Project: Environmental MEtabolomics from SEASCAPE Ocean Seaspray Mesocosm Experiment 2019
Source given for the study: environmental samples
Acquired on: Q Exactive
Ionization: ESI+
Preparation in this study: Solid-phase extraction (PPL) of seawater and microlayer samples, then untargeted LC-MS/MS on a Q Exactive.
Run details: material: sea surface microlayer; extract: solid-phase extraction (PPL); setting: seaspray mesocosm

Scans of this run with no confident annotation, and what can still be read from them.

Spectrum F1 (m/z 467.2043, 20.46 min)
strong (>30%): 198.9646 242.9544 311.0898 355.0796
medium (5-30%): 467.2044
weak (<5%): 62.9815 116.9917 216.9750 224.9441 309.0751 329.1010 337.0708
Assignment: Tentative formulas, best first: C19H35N2O9S+, score 0.26. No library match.

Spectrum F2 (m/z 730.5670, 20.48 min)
strong (>30%): 59.0489 [C3H7O+]
medium (5-30%): 57.0697 [C4H9+] 115.1113 [C7H15O+] 117.0907 [C6H13O2+] 173.1536 [C10H21O2+]
weak (<5%): 63.8830 76.0460 78.0414 107.0515 136.9886 147.9502 169.1461 321.8747 342.4064 437.1923 568.0537 656.4196
Assignment: C37H80NO12+; most likely C37H76O12 as [M+NH4]+. No structure assigned.
Ranked candidates for C37H76O12 [M+NH4]+: CCCCOCC(C)OCC(C)OCC(C)OCC(C)OCC(C)OCC(C)OCC(C)OCC(C)OCC(C)OCC(C)OCC(C)O 0.35 | CCCCOC(C)COC(C)COC(C)COC(C)COC(C)COC(C)COC(C)COC(C)COC(C)COC(C)COC(C)CO 0.20 | CCCCOCCCOCCCOCCCOCCCOCCCOCCCOCCCOCCCOCCCOCCCOCCCO 0.03 | not listed 0.42

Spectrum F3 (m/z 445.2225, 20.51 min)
strong (>30%): 202.9618 [C4H4NaO6S+] 220.9724 [C4H6NaO7S+]
medium (5-30%): 71.0853 [C5H11+] 123.0040 [C4H4NaO3+] 235.1316 [C14H19O3+]
weak (<5%): 134.0664 168.0121 214.1553 221.2014 228.7562 252.9520 263.1046 271.7960 325.7661 374.3432
Assignment: Likely Docusate, CCCCC(CC)COC(=O)CC(C(=O)OCC(CC)CCCC)S(=O)(=O)O (C20H38O7S, [M+Na]+).
Ranked candidates for C20H38O7S [M+Na]+: Docusate, CCCCC(CC)COC(=O)CC(C(=O)OCC(CC)CCCC)S(=O)(=O)O 0.70 | not listed 0.30

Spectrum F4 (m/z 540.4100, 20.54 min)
strong (>30%): 117.0543 [C5H9O3+]
medium (5-30%): 57.0697 [C4H9+] 59.0488 [C3H7O+] 71.0853 [C5H11+] 85.1008 [C6H13+] 89.0595 [C4H9O2+] 133.0856 [C6H13O3+]
weak (<5%): 65.9422 73.0643 117.0904 150.0401 170.8618 201.0881 236.2224 265.0275 271.3138 430.3109 516.1055
Assignment: Likely CCCCCCCCCCCCOCCOCCOCCOCCOCCOCCOCC(=O)OC or a close isomer (C27H54O9, [M+NH4]+). Likely class: Carboxylic acids and derivatives.
Ranked candidates for C27H54O9 [M+NH4]+: CCCCCCCCCCCCOCCOCCOCCOCCOCCOCCOCC(=O)OC 0.73 | not listed 0.27

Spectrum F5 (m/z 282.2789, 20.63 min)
strong (>30%): 69.0696 [C5H9+] 81.0696 [C6H9+] 83.0853 [C6H11+] 95.0852 [C7H11+] 97.1009 [C7H13+] 100.0754 [C5H10NO+] 109.1009 [C8H13+] 111.0802 [C7H11O+] 111.1166 [C8H15+] 114.0911 [C6H12NO+] 121.1010 [C9H13+] 128.1068 [C7H14NO+] 135.1167 [C10H15+] 149.1324 [C11H17+] 163.1480 247.2419 [C18H31+ (H2O + NH3 lost)] 265.2523 [C18H33O+ (NH3 lost)] 282.2790 [C18H36NO+ precursor]
medium (5-30%): 71.0853 [C5H11+] 97.0645 [C6H9O+] 125.0959 [C8H13O+] 139.1116 [C9H15O+]
Assignment: Tentatively the lipid FA 18:1 amide (C18H35NO, [M+H]+).

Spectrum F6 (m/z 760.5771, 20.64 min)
strong (>30%): 89.0593 [C4H9O2+] 133.0856 [C6H13O3+]
medium (5-30%): 57.0696 [C4H9+] 71.0853 [C5H11+] 73.0639 [C4H9O+] 85.1009 [C6H13+] 87.0438 [C4H7O2+] 107.0694 [C4H11O3+] 117.0900 [C6H13O2+] 177.1115 [C8H17O4+]
weak (<5%): 55.0809 69.0693 83.0850 97.1004 111.9623 117.0484 177.0287 181.1846 185.9899 287.9795 556.5867 686.7473
Assignment: [M+NH4]+ of C38H78O13; a weak lead is CCCCCCCCCCCCCCOCCOCCOCCOCCOCCOCCOCCOCCOCCOCCOCCOCCO or something close to it. Likely class: Organooxygen compounds.
Ranked candidates for C38H78O13 [M+NH4]+: CCCCCCCCCCCCCCOCCOCCOCCOCCOCCOCCOCCOCCOCCOCCOCCOCCO 0.51 | not listed 0.49

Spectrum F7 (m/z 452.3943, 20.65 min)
strong (>30%): 89.0594 117.0543 [C5H9O3+] 133.0857
medium (5-30%): 57.0693 [C4H9+] 59.0485 [C3H7O+] 69.9071 71.0852 [C5H11+] 85.1003 [C6H13+] 107.0694 [C4H11O3+] 121.9733 127.1224 159.8190 233.8761 239.1475 [C10H23O6+] 333.8379
weak (<5%): 69.9755 74.9190 75.9886 106.8525 202.9037 439.8247
Assignment: Ion formula probably C24H54NO6+.
Ranked candidates for C24H50O6 [M+NH4]+: CCCCCCCCCCCCCCOCCOCCOCCOCCOCCO 0.24 | not listed 0.76

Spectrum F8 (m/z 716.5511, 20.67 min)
strong (>30%): 89.0595 [C4H9O2+] 133.0857 [C6H13O3+]
medium (5-30%): 57.0696 [C4H9+] 71.0854 [C5H11+] 73.0648 [C4H9O+] 85.1009 [C6H13+] 87.0438 [C4H7O2+] 107.0701 [C4H11O3+] 177.1116 [C8H17O4+]
weak (<5%): 67.9786 83.0854 87.9964 97.1012 [C7H13+] 111.1171 117.0910 [C6H13O2+] 120.8433 131.0703 232.2277 290.1100 337.1422 347.7789 427.4471
Assignment: [M+NH4]+ of C36H74O12; a weak lead is CCCCCCCCCCCCCCOCCOCCOCCOCCOCCOCCOCCOCCOCCOCCOCCO or something close to it.
Ranked candidates for C36H74O12 [M+NH4]+: CCCCCCCCCCCCCCOCCOCCOCCOCCOCCOCCOCCOCCOCCOCCOCCO 0.56 | not listed 0.44

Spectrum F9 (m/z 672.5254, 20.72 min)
strong (>30%): 89.0595 [C4H9O2+] 133.0857 [C6H13O3+]
medium (5-30%): 57.0697 [C4H9+] 71.0853 [C5H11+] 73.0647 [C4H9O+] 85.1009 [C6H13+] 87.0440 [C4H7O2+] 107.0699 [C4H11O3+] 117.0904 [C6H13O2+] 177.1116 [C8H17O4+]
weak (<5%): 69.0694 83.0851 97.1004 98.9915 111.1168 150.8515 256.9240 312.8999 382.8656 507.8375 556.0460 592.7367
Assignment: [M+NH4]+ of C34H70O11; a weak lead is CCCCCCCCCCCCCCOCCOCCOCCOCCOCCOCCOCCOCCOCCOCCO or something close to it.
Ranked candidates for C34H70O11 [M+NH4]+: CCCCCCCCCCCCCCOCCOCCOCCOCCOCCOCCOCCOCCOCCOCCO 0.60 | not listed 0.40

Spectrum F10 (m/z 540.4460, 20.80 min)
strong (>30%): 89.0593 133.0856
medium (5-30%): 57.0696 [C4H9+] 71.0852 [C5H11+] 85.1008 [C6H13+] 107.0698 [C4H11O3+] 177.1118
weak (<5%): 69.0696 73.0644 [C4H9O+] 83.0851 87.0438 [C4H7O2+] 97.1009 [C7H13+] 99.1165 111.1167 117.0908 130.0860 311.1654
Assignment: [M+NH4]+ of C28H58O8; a weak lead is CCCCCCCCCCCCCCOCCOCCOCCOCCOCCOCCOCCO or something close to it.
Ranked candidates for C28H58O8 [M+NH4]+: CCCCCCCCCCCCCCOCCOCCOCCOCCOCCOCCOCCO 0.45 | not listed 0.55

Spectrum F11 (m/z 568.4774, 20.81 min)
strong (>30%): 89.0593 133.0858
medium (5-30%): 57.0695 [C4H9+] 71.0853 [C5H11+] 85.1008 [C6H13+] 87.0432 [C4H7O2+] 107.0695 [C4H11O3+] 177.1110
weak (<5%): 76.0598 77.9758 78.0927 152.8403 180.8130 219.9688 249.0148 369.7513 395.9483 487.5352
Assignment: [M+NH4]+ of C30H62O8; a weak lead is CCCCCCCCCCCCCCCCOCCOCCOCCOCCOCCOCCOCCO or something close to it.
Ranked candidates for C30H62O8 [M+NH4]+: CCCCCCCCCCCCCCCCOCCOCCOCCOCCOCCOCCOCCO 0.63 | not listed 0.37

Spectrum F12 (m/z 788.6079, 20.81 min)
strong (>30%): 59.0489 [C3H7O+]
medium (5-30%): 57.0695 [C4H9+] 115.1116 [C7H15O+] 117.0906 [C6H13O2+] 173.1535 [C10H21O2+]
weak (<5%): 69.9907 79.0316 84.9143 97.1009 101.0951 [C6H13O+] 116.9709 175.1592 203.8576 256.7675 286.3459 294.1119 329.2737 359.9550 367.2058 387.9686 522.6274 760.4711
Assignment: C40H86NO13+; most likely C40H82O13 as [M+NH4]+. No structure assigned.
Ranked candidates for C40H82O13 [M+NH4]+: CCCCOCC(C)OCC(C)OCC(C)OCC(C)OCC(C)OCC(C)OCC(C)OCC(C)OCC(C)OCC(C)OCC(C)OCC(C)O 0.40 | CCCCOC(C)COC(C)COC(C)COC(C)COC(C)COC(C)COC(C)COC(C)COC(C)COC(C)COC(C)COC(C)CO 0.26 | not listed 0.34

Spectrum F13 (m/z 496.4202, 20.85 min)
strong (>30%): 89.0594 133.0857
medium (5-30%): 57.0697 [C4H9+] 71.0853 [C5H11+] 85.1009 [C6H13+] 107.0701 [C4H11O3+] 177.1116
weak (<5%): 69.0698 73.0645 83.0853 87.0439 97.1011 [C7H13+] 99.1170 111.1167 117.0911 130.0864 144.8964 151.0966 152.0160 188.8630 195.1221 283.1745
Assignment: [M+NH4]+ of C26H54O7; a weak lead is 3,6,9,12,15,18-Hexaoxadotriacontan-1-ol, CCCCCCCCCCCCCCOCCOCCOCCOCCOCCOCCO or something close to it. Likely class: Organooxygen compounds.
Ranked candidates for C26H54O7 [M+NH4]+: 3,6,9,12,15,18-Hexaoxadotriacontan-1-ol, CCCCCCCCCCCCCCOCCOCCOCCOCCOCCOCCO 0.58 | not listed 0.42

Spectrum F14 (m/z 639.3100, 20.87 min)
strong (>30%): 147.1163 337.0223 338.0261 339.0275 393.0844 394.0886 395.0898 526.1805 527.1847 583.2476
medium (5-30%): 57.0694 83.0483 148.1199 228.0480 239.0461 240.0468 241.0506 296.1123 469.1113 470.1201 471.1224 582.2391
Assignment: Ion formula probably C33H51O8P2+. What was isolated is the M+2 isotope of that ion.

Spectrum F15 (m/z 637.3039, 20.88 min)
strong (>30%): 337.0234 [C11H15O8P2+] 393.0859 [C15H23O8P2+] 525.1793 [C25H35O8P2+]
medium (5-30%): 83.0488 [C5H7O+] 147.1167 [C11H15+] 239.0466 [C11H12O4P+] 295.1086 [C15H20O4P+] 338.0267 394.0891 469.1171 [C21H27O8P2+] 470.1208 526.1827 581.2424 [C29H43O8P2+ (C4H8 lost)] 582.2460
weak (<5%): 57.0696 148.1202 189.1638 227.0464 240.0499 260.9926 283.1086 413.0546
Assignment: Ion formula probably C33H51O8P2+.
Ranked candidates for C33H50O8P2 [M+H]+: CC(C)(C)c1ccc(OP2(=O)OCC3(CO2)COP(=O)(Oc2ccc(C(C)(C)C)cc2C(C)(C)C)OC3)c(C(C)(C)C)c1 0.47 | not listed 0.53

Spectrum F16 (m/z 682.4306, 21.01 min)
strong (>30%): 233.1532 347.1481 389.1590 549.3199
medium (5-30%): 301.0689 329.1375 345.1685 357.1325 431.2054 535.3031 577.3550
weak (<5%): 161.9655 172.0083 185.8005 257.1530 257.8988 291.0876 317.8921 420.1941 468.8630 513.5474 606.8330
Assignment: Tentative formulas, best first: C40H60NO8+, score 0.70. If right, neutral C40H59NO8, [M+H]+. Assuming C40H60NO8+: peaks explained: 549.3199 C34H45O6+, 535.3031 C33H43O6+, 431.2054 C24H31O7+, 389.1590 C21H25O7+, 357.1325 C20H21O6+, 347.1481 C19H23O6+, 345.1685 C20H25O5+, 329.1375 C19H21O5+, 301.0689 C16H13O6+, 233.1532 C15H21O2+. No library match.

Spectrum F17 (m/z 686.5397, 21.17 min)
strong (>30%): 89.0593 [C4H9O2+] 133.0856 [C6H13O3+] 371.1617
medium (5-30%): 57.0695 [C4H9+] 71.0852 [C5H11+] 73.0645 [C4H9O+] 85.1009 [C6H13+] 87.0436 [C4H7O2+] 97.1007 [C7H13+] 107.0700 [C4H11O3+] 117.0908 [C6H13O2+] 177.1118 [C8H17O4+] 339.1553
weak (<5%): 69.0697 81.0701 83.0851 [C6H11+] 130.0857 142.9377 481.5259 520.6041 551.2047 648.2101
Assignment: [M+NH4]+ of C35H72O11; a weak lead is CCCCCCCCCCCCCCCOCCOCCOCCOCCOCCOCCOCCOCCOCCOCCO or something close to it.
Ranked candidates for C35H72O11 [M+NH4]+: CCCCCCCCCCCCCCCOCCOCCOCCOCCOCCOCCOCCOCCOCCOCCO 0.40 | not listed 0.60

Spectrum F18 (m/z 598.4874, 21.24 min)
strong (>30%): 89.0594 133.0856
medium (5-30%): 57.0695 [C4H9+] 71.0852 [C5H11+] 85.1009 [C6H13+] 87.0438 [C4H7O2+] 97.1007 [C7H13+] 107.0699 [C4H11O3+] 177.1116
weak (<5%): 69.0695 73.0641 [C4H9O+] 83.0849 99.1170 105.0688 117.0903 [C6H13O2+] 130.0855 131.0694 135.1010 476.0932 492.3497 523.5629 572.4593
Assignment: [M+NH4]+ of C31H64O9; a weak lead is CCCCCCCCCCCCCCCOCCOCCOCCOCCOCCOCCOCCOCCO or something close to it.
Ranked candidates for C31H64O9 [M+NH4]+: CCCCCCCCCCCCCCCOCCOCCOCCOCCOCCOCCOCCOCCO 0.63 | not listed 0.37

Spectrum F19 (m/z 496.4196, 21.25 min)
strong (>30%): 89.0594 133.0855
medium (5-30%): 57.0695 [C4H9+] 70.9258 71.0853 [C5H11+] 85.1005 [C6H13+] 161.9563 177.1114 243.7926 247.7860 250.0283 348.3169 391.4527
weak (<5%): 57.0553 83.0017 105.1077 195.2334 195.8580 409.4863
Assignment: [M+NH4]+ of C26H54O7; a weak lead is 3,6,9,12,15,18-Hexaoxadotriacontan-1-ol, CCCCCCCCCCCCCCOCCOCCOCCOCCOCCOCCO or something close to it.
Ranked candidates for C26H54O7 [M+NH4]+: 3,6,9,12,15,18-Hexaoxadotriacontan-1-ol, CCCCCCCCCCCCCCOCCOCCOCCOCCOCCOCCO 0.56 | not listed 0.44

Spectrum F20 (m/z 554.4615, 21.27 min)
strong (>30%): 89.0593 133.0856
medium (5-30%): 57.0695 [C4H9+] 71.0852 [C5H11+] 85.1008 [C6H13+] 87.0438 [C4H7O2+] 107.0700 [C4H11O3+] 177.1121
weak (<5%): 69.0696 73.0645 79.0785 83.0852 97.1005 [C7H13+] 111.1160 117.0905 130.0858 142.1396 247.0090 268.7421 295.7763 446.8071 551.8606
Assignment: [M+NH4]+ of C29H60O8; a weak lead is CCCCCCCCCCCCCCCOCCOCCOCCOCCOCCOCCOCCO or something close to it.
Ranked candidates for C29H60O8 [M+NH4]+: CCCCCCCCCCCCCCCOCCOCCOCCOCCOCCOCCOCCO 0.63 | not listed 0.37

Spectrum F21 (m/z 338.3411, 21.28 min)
strong (>30%): 69.0695 [C5H9+] 71.0852 [C5H11+] 81.0695 [C6H9+] 83.0851 [C6H11+] 85.1008 [C6H13+] 95.0850 [C7H11+] 97.1008 [C7H13+] 100.0753 [C5H10NO+] 107.0851 [C8H11+] 109.1008 [C8H13+] 111.0801 [C7H11O+] 111.1165 [C8H15+] 114.0910 [C6H12NO+] 121.1008 [C9H13+] 128.1067 [C7H14NO+] 135.1165 [C10H15+] 149.1322 [C11H17+] 163.1478 [C12H19+] 303.3036 [C22H39+ (H2O + NH3 lost)] 321.3143 [C22H41O+ (NH3 lost)] 338.3406 [C22H44NO+ precursor]
medium (5-30%): 125.0957 [C8H13O+]
Assignment: C22H44NO+; most likely C22H43NO as [M+H]+. No structure assigned. Likely class: Fatty Acyls.

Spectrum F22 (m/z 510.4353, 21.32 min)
strong (>30%): 89.0593 133.0855
medium (5-30%): 57.0698 [C4H9+] 71.0852 [C5H11+] 85.1008 [C6H13+] 107.0699 [C4H11O3+] 177.1123 430.3236
weak (<5%): 54.9529 55.0383 83.0852 [C6H11+] 84.9588 89.0388 [C7H5+] 104.8462 106.9251 113.8378 187.8336 211.0292 215.0692 330.8271 349.8588 426.2315
Assignment: [M+NH4]+ of C27H56O7; a weak lead is CCCCCCCCCCCCCCCOCCOCCOCCOCCOCCOCCO or something close to it.
Ranked candidates for C27H56O7 [M+NH4]+: CCCCCCCCCCCCCCCOCCOCCOCCOCCOCCOCCO 0.37 | not listed 0.63
